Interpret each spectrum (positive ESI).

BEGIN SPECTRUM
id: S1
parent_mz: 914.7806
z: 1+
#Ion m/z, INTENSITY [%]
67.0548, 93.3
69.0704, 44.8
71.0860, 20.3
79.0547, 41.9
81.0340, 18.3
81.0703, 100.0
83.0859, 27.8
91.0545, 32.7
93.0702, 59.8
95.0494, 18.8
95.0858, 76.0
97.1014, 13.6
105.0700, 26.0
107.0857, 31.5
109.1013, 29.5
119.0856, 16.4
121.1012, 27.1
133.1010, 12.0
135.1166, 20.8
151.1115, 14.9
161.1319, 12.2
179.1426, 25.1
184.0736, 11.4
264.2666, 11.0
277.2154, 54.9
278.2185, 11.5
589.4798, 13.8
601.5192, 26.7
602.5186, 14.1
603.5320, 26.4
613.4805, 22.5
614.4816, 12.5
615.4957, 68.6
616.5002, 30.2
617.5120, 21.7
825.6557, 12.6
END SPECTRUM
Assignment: Best ion formula, uncertain: C57H104NO7+. Eluted at 279 s.
Peak formulas, by exact mass: 601.5192 = C39H69O4+; 184.0736 = C9H12O4+•; 179.1426 = C12H19O+; 161.1319 = C12H17+; 151.1115 = C10H15O+; 135.1166 = C10H15+; 133.1010 = C10H13+; 121.1012 = C9H13+; 119.0856 = C9H11+; 109.1013 = C8H13+; 107.0857 = C8H11+; 105.0700 = C8H9+; 97.1014 = C7H13+; 95.0858 = C7H11+; 95.0494 = C6H7O+; 93.0702 = C7H9+; 91.0545 = C7H7+; 83.0859 = C6H11+; 81.0703 = C6H9+; 81.0340 = C5H5O+; 79.0547 = C6H7+; 71.0860 = C5H11+; 69.0704 = C5H9+; 67.0548 = C5H7+

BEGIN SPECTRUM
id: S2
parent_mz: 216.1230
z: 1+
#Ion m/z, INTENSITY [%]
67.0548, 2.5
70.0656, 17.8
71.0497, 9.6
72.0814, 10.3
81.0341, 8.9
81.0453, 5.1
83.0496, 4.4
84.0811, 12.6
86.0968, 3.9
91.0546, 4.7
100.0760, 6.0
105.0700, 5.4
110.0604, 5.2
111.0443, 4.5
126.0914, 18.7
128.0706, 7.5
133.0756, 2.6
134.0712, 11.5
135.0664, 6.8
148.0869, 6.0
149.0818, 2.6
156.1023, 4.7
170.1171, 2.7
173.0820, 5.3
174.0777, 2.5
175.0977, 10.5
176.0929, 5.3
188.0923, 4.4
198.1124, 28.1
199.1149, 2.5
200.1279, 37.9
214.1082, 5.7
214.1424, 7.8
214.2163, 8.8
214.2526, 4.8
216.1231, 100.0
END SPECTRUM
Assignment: Ion formula C10H18NO4+; adduct and structure open. Eluted at 284 s.
Peak formulas, by exact mass: 216.1231 = precursor; 198.1124 = C10H16NO3+ (H2O lost); 188.0923 = C8H14NO4+ (C2H4 lost); 176.0929 = C7H14NO4+ (C3H4 lost); 175.0977 = C8H15O4+ (C2H3N lost); 173.0820 = C8H13O4+ (C2H5N lost); 170.1171 = C9H16NO2+ (CH2O2 lost); 156.1023 = C8H14NO2+ (C2H4O2 lost); 149.0818 = C6H13O4+ (C4H5N lost); 135.0664 = C5H11O4+ (C5H7N lost); 128.0706 = C6H10NO2+ (C4H8O2 lost); 126.0914 = C7H12NO+ (C3H6O3 lost); 111.0443 = C6H7O2+; 110.0604 = C6H8NO+; 105.0700 = C8H9+; 100.0760 = C5H10NO+; 91.0546 = C7H7+; 86.0968 = C5H12N+; 84.0811 = C5H10N+; 83.0496 = C5H7O+; 81.0341 = C5H5O+; 72.0814 = C4H10N+; 71.0497 = C4H7O+; 70.0656 = C4H8N+; 67.0548 = C5H7+

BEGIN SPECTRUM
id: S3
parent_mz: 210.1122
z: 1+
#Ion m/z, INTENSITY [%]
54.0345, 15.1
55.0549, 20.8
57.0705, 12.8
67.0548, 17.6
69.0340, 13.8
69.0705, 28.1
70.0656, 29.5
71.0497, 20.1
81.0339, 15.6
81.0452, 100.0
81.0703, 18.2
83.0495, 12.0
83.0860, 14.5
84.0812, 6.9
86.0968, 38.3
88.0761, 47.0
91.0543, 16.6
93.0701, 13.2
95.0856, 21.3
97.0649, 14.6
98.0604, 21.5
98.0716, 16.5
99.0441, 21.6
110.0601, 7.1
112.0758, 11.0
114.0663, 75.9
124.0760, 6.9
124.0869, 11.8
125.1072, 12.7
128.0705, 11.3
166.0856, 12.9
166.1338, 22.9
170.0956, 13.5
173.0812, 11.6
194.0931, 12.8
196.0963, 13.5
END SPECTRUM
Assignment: Best ion formula, uncertain: C11H16NO3+. Eluted at 292 s.
Peak formulas, by exact mass: 196.0963 = C10H14NO3+ (CH2 lost); 166.0856 = C9H12NO2+ (C2H4O lost); 99.0441 = C5H7O2+; 97.0649 = C6H9O+; 95.0856 = C7H11+; 93.0701 = C7H9+; 91.0543 = C7H7+; 83.0860 = C6H11+; 81.0703 = C6H9+; 81.0339 = C5H5O+; 71.0497 = C4H7O+; 69.0705 = C5H9+; 69.0340 = C4H5O+; 67.0548 = C5H7+; 57.0705 = C4H9+; 55.0549 = C4H7+

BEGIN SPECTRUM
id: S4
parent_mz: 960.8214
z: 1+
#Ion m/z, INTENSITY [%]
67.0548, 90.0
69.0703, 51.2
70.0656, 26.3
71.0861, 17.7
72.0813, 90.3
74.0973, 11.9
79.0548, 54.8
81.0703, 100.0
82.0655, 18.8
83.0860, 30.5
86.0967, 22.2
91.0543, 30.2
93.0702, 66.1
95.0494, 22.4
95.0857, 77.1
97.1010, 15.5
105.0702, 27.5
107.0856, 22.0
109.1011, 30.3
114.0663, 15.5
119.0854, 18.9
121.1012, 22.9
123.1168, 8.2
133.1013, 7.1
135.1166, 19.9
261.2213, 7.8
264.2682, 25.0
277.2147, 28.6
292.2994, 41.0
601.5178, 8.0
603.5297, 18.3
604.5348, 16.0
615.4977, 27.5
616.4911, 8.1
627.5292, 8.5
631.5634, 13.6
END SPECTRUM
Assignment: By mass alone: 135.1166 C10H15+, 133.1013 C10H13+, 123.1168 C9H15+, 121.1012 C9H13+, 119.0854 C9H11+, 114.0663 C4H8N3O+, 109.1011 C8H13+, 107.0856 C8H11+, 105.0702 C8H9+, 97.1010 C7H13+, 95.0857 C7H11+, 95.0494 C6H7O+, 93.0702 C7H9+, 91.0543 C7H7+, 86.0967 C5H12N+, 83.0860 C6H11+, 82.0655 C5H8N+, 81.0703 C6H9+, 79.0548 C6H7+, 72.0813 C4H10N+, 71.0861 C5H11+, 70.0656 C4H8N+, 69.0703 C5H9+, 67.0548 C5H7+. Eluted at 297 s.

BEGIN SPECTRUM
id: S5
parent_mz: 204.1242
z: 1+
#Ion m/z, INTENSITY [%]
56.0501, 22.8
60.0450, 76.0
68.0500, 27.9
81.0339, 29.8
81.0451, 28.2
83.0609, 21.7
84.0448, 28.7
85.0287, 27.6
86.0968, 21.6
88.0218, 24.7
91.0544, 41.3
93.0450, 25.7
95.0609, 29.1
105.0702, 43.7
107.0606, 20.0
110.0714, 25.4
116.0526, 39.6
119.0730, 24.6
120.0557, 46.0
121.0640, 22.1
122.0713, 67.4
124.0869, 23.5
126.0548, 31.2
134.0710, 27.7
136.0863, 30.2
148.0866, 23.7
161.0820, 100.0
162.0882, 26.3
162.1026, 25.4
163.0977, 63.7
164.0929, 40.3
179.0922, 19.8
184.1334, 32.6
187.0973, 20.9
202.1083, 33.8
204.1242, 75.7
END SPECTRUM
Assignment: Best ion formula, uncertain: C10H14N5+. A better scan would help confirm this. Eluted at 300 s.
Peak formulas, by exact mass: 204.1242 = precursor; 187.0973 = C10H11N4+ (NH3 lost); 164.0929 = C7H10N5+ (C3H4 lost); 163.0977 = C8H11N4+ (C2H3N lost); 162.1026 = C9H12N3+ (CH2N2 lost); 161.0820 = C8H9N4+ (C2H5N lost); 148.0866 = C8H10N3+ (C2H4N2 lost); 136.0863 = C7H10N3+ (C3H4N2 lost); 134.0710 = C7H8N3+ (C3H6N2 lost); 124.0869 = C6H10N3+ (C4H4N2 lost); 122.0713 = C6H8N3+ (C4H6N2 lost); 121.0640 = C6H7N3+•; 120.0557 = C6H6N3+ (C4H8N2 lost); 119.0730 = C8H9N+•; 110.0714 = C5H8N3+ (C5H6N2 lost); 107.0606 = C6H7N2+ (C4H7N3 lost); 95.0609 = C5H7N2+; 93.0450 = C5H5N2+; 91.0544 = C7H7+; 83.0609 = C4H7N2+; 81.0451 = C4H5N2+; 68.0500 = C4H6N+; 56.0501 = C3H6N+

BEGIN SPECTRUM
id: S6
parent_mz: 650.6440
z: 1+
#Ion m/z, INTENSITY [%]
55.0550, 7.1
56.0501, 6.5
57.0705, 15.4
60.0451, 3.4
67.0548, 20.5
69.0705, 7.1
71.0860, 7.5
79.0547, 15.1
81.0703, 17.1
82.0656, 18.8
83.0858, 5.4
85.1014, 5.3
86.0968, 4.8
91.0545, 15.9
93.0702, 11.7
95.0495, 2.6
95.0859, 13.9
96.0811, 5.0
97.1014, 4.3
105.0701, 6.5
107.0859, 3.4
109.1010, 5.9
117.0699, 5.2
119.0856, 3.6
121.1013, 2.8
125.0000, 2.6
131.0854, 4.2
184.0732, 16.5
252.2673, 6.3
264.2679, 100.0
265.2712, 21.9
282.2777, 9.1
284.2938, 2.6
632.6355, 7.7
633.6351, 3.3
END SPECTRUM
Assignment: Ion formula C42H84NO3+; adduct and structure open. Eluted at 326 s.

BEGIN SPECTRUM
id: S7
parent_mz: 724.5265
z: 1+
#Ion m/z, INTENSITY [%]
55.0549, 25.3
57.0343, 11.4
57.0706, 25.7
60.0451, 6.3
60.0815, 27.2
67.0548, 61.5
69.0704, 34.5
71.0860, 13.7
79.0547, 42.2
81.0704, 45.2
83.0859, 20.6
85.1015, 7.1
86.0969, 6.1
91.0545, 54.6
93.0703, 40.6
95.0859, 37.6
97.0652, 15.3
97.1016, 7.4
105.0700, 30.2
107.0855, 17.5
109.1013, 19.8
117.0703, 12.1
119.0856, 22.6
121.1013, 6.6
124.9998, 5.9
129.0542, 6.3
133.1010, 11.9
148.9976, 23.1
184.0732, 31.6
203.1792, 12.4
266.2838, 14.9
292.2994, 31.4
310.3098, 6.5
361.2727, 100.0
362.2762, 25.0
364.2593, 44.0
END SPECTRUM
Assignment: Ion formula C41H75NO7P+; adduct and structure open. Class: Glycerophospholipids. Eluted at 326 s.
Peak formulas, by exact mass: 292.2994 = C20H38N+; 266.2838 = C18H36N+; 203.1792 = C15H23+; 184.0732 = C5H15NO4P+; 133.1010 = C10H13+; 129.0542 = C6H9O3+; 124.9998 = C2H6O4P+; 121.1013 = C9H13+; 119.0856 = C9H11+; 117.0703 = C9H9+; 109.1013 = C8H13+; 107.0855 = C8H11+; 105.0700 = C8H9+; 97.1016 = C7H13+; 97.0652 = C6H9O+; 95.0859 = C7H11+; 93.0703 = C7H9+; 91.0545 = C7H7+; 86.0969 = C5H12N+; 85.1015 = C6H13+; 83.0859 = C6H11+; 81.0704 = C6H9+; 79.0547 = C6H7+; 71.0860 = C5H11+; 69.0704 = C5H9+; 67.0548 = C5H7+; 60.0815 = C3H10N+; 60.0451 = C2H6NO+; 57.0706 = C4H9+; 57.0343 = C3H5O+; 55.0549 = C4H7+

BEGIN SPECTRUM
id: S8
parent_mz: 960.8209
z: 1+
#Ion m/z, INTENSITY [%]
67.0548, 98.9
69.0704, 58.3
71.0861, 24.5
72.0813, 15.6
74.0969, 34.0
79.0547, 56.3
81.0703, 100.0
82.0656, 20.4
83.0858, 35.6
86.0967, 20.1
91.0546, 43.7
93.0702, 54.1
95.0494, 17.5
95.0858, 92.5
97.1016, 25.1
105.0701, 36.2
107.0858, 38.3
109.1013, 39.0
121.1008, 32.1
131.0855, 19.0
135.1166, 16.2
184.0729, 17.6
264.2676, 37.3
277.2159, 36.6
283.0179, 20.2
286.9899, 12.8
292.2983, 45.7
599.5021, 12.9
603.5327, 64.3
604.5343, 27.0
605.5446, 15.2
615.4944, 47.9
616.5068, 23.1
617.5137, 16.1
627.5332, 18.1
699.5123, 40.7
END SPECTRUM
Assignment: By mass alone: 135.1166 C10H15+, 131.0855 C10H11+, 109.1013 C8H13+, 107.0858 C8H11+, 105.0701 C8H9+, 97.1016 C7H13+, 95.0858 C7H11+, 95.0494 C6H7O+, 93.0702 C7H9+, 91.0546 C7H7+, 86.0967 C5H12N+, 83.0858 C6H11+, 82.0656 C5H8N+, 81.0703 C6H9+, 79.0547 C6H7+, 74.0969 C4H12N+, 72.0813 C4H10N+, 71.0861 C5H11+, 69.0704 C5H9+, 67.0548 C5H7+. Eluted at 332 s.

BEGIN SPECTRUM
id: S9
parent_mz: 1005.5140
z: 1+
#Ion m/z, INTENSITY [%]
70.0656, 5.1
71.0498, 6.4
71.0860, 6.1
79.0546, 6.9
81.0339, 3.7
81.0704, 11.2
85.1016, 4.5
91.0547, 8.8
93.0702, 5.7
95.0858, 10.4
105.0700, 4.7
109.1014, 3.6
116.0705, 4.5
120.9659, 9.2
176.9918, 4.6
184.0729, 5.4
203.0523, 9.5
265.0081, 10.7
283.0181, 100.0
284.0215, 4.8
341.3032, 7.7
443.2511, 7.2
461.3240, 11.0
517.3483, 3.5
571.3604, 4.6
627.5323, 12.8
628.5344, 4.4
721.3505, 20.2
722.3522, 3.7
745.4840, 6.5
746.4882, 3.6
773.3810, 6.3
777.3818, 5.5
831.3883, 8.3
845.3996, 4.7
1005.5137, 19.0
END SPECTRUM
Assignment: By mass alone: 95.0858 C7H11+, 93.0702 C7H9+, 91.0547 C7H7+, 81.0704 C6H9+, 79.0546 C6H7+, 71.0860 C5H11+, 71.0498 C4H7O+, 70.0656 C4H8N+. Eluted at 334 s.

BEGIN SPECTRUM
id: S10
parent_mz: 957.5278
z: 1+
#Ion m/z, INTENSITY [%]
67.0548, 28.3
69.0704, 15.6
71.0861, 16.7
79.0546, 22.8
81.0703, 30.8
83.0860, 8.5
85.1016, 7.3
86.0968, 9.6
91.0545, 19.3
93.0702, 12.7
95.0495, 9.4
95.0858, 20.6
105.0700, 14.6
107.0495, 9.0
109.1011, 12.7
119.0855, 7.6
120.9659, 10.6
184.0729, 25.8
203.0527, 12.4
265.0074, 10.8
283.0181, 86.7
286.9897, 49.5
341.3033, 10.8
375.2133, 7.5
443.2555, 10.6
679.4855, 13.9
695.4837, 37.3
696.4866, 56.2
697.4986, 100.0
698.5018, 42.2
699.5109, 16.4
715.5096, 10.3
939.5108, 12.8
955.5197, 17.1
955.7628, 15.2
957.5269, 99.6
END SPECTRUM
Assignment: By mass alone: 119.0855 C9H11+, 109.1011 C8H13+, 107.0495 C7H7O+, 105.0700 C8H9+, 95.0858 C7H11+, 95.0495 C6H7O+, 93.0702 C7H9+, 91.0545 C7H7+, 86.0968 C5H12N+, 85.1016 C6H13+, 83.0860 C6H11+, 81.0703 C6H9+, 79.0546 C6H7+, 71.0861 C5H11+, 69.0704 C5H9+, 67.0548 C5H7+. Eluted at 334 s.

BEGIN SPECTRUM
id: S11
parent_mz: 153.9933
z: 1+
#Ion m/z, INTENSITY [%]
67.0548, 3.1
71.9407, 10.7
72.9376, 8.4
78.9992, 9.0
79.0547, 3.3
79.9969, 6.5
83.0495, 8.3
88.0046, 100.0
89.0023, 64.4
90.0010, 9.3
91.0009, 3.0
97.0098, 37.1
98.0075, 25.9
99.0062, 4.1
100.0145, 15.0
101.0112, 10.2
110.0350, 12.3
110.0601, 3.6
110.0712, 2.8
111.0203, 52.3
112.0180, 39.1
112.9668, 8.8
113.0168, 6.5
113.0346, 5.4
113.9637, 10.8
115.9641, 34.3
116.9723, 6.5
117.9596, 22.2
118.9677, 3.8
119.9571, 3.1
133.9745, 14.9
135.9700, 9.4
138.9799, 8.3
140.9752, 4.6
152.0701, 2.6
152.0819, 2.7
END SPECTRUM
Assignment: Unknown. Eluted at 341 s.

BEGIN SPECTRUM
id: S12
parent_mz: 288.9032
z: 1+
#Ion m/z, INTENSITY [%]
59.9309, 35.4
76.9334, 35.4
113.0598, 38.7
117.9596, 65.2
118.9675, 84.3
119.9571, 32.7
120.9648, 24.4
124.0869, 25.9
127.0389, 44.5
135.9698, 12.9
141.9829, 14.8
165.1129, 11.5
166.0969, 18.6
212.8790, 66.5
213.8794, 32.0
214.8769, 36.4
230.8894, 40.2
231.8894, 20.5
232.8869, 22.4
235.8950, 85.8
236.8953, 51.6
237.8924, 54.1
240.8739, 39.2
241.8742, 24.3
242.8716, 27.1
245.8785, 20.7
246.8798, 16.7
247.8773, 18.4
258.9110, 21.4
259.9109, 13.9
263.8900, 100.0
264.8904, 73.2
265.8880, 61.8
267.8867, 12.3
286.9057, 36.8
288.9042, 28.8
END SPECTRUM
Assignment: Likely inorganic or metal-containing ion. Eluted at 345 s.

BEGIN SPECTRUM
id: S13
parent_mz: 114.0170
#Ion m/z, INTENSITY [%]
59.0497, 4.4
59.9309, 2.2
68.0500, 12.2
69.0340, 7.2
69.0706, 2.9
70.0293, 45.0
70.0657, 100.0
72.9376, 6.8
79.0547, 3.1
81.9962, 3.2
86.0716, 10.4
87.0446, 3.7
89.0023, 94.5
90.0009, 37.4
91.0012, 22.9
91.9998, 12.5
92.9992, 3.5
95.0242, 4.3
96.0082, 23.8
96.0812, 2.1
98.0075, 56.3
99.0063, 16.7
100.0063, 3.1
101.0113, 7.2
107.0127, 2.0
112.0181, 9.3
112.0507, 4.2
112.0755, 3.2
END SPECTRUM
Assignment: By mass alone: 96.0082 C4H2NO2+. Eluted at 348 s.

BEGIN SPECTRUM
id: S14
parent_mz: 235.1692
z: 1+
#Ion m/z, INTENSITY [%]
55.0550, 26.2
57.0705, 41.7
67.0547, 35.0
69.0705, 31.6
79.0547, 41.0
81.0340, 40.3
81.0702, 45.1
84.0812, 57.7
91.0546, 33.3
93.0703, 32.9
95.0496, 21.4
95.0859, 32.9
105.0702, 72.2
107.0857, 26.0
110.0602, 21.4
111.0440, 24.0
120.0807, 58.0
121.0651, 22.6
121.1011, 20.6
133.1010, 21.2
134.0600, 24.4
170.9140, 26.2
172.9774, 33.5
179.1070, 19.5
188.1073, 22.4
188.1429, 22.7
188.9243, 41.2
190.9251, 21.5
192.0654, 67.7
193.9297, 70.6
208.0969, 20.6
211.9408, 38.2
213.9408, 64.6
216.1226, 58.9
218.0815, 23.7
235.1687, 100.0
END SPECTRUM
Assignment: Mass differences fit C4H8 to 179.1070. By mass alone: 133.1010 C10H13+, 121.1011 C9H13+, 121.0651 C8H9O+, 111.0440 C6H7O2+, 107.0857 C8H11+, 105.0702 C8H9+, 95.0859 C7H11+, 95.0496 C6H7O+, 93.0703 C7H9+, 91.0546 C7H7+, 84.0812 C5H10N+, 81.0702 C6H9+, 81.0340 C5H5O+, 79.0547 C6H7+, 69.0705 C5H9+, 67.0547 C5H7+, 57.0705 C4H9+. Eluted at 349 s.

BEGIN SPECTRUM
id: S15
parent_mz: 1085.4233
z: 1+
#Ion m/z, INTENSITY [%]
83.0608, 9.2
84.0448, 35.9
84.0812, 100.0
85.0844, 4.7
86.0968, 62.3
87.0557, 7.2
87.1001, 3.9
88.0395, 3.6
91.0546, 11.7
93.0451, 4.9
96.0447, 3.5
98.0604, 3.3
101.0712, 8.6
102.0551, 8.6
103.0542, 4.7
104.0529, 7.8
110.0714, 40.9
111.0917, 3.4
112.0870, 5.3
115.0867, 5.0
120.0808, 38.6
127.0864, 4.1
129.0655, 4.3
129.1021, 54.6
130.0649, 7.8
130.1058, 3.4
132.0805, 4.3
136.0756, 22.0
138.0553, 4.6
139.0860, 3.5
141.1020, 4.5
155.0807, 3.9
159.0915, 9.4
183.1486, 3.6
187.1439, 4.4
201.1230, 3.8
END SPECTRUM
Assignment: By mass alone: 159.0915 C10H11N2+, 136.0756 C8H10NO+, 130.0649 C9H8N+, 129.1021 C6H13N2O+, 120.0808 C8H10N+, 115.0867 C5H11N2O+, 112.0870 C5H10N3+, 110.0714 C5H8N3+, 102.0551 C4H8NO2+, 101.0712 C4H9N2O+, 91.0546 C7H7+, 87.0557 C3H7N2O+, 86.0968 C5H12N+, 84.0812 C5H10N+, 84.0448 C4H6NO+, 83.0608 C4H7N2+. Eluted at 352 s.

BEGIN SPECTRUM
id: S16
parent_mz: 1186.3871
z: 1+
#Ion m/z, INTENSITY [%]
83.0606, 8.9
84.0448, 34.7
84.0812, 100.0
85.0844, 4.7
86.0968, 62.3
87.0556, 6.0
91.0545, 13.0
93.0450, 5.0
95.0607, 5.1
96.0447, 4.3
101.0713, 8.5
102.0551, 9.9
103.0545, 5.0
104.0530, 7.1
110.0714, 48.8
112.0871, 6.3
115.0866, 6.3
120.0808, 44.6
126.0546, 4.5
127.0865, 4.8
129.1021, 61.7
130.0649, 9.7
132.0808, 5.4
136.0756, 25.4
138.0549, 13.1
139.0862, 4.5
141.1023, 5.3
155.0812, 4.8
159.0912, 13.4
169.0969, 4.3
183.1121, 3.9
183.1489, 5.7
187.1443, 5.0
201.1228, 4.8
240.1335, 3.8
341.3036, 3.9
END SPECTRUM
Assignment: By mass alone: 141.1023 C7H13N2O+, 138.0549 C7H8NO2+, 136.0756 C8H10NO+, 132.0808 C9H10N+, 130.0649 C9H8N+, 129.1021 C6H13N2O+, 120.0808 C8H10N+, 115.0866 C5H11N2O+, 112.0871 C5H10N3+, 110.0714 C5H8N3+, 102.0551 C4H8NO2+, 101.0713 C4H9N2O+, 95.0607 C5H7N2+, 93.0450 C5H5N2+, 91.0545 C7H7+, 87.0556 C3H7N2O+, 86.0968 C5H12N+, 84.0812 C5H10N+, 84.0448 C4H6NO+, 83.0606 C4H7N2+. Eluted at 352 s.

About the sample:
Acquired on: Q Exactive Plus
Run type: pooled QC
Method: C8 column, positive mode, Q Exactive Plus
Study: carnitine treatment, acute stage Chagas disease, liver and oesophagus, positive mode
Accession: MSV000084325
